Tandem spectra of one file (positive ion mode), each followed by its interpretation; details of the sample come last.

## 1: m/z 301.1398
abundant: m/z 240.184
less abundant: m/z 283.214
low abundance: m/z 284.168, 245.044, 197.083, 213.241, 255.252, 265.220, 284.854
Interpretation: The ion is C16H22NaO4+. Another ion of the same compound would help confirm this. Retention time: 580 s.

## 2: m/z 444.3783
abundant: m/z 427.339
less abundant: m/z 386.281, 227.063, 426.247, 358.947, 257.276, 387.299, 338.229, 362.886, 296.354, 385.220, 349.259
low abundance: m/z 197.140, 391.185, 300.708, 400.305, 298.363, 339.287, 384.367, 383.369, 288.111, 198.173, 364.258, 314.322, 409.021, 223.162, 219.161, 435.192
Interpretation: Ion formula probably C24H50N3O4+. A better scan would help confirm this. Much of the strong signal is not assigned to this ion. Retention time: 583 s.

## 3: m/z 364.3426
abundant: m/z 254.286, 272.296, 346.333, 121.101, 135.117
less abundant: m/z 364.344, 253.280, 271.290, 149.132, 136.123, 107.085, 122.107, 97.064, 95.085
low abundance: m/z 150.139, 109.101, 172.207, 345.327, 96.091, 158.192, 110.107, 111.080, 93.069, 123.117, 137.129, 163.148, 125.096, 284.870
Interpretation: Mass differences fit H2O to 346.333. By mass alone: 149.132 C11H17+, 135.117 C10H15+, 121.101 C9H13+, 111.080 C7H11O+, 109.101 C8H13+, 107.085 C8H11+, 97.064 C6H9O+, 95.085 C7H11+. Retention time: 590 s.

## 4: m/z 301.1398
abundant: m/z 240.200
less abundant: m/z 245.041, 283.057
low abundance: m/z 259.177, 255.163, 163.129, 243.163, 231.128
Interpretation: The ion is C16H22NaO4+. Another ion of the same compound would help confirm this. Retention time: 609 s.

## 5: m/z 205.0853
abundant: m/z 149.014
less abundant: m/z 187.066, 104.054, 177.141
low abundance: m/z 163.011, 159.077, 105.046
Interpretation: Ion formula probably C12H13O3+. A better scan would help confirm this. Much of the strong signal is not assigned to this ion. Retention time: 610 s.

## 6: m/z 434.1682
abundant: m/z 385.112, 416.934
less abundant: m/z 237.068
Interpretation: Ion formula probably C22H26F2N3O2S+. A better scan would help confirm this. Much of the strong signal is not assigned to this ion. Retention time: 612 s.

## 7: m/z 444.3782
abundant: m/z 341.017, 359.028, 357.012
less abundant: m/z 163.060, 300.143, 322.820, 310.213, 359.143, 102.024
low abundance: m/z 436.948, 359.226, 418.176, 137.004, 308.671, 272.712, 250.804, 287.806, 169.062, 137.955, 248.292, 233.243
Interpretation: Likely siloxane background ion. (p = 0.95). Retention time: 612 s.

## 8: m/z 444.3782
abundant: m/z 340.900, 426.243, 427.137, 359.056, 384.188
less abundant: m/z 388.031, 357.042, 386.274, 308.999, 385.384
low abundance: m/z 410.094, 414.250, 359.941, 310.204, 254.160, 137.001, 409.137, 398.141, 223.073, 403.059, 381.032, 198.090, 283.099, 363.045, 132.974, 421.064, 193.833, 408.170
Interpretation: Likely siloxane background ion. A better scan would help confirm this. (p = 0.93). Retention time: 613 s.

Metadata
Instrument: LTQ Velos ETD
Study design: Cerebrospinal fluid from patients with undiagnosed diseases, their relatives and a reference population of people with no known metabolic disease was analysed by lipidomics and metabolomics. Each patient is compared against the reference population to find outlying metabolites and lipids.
Method: LC-MS/MS lipidomics, positive mode
Run type: pooled QC
Study: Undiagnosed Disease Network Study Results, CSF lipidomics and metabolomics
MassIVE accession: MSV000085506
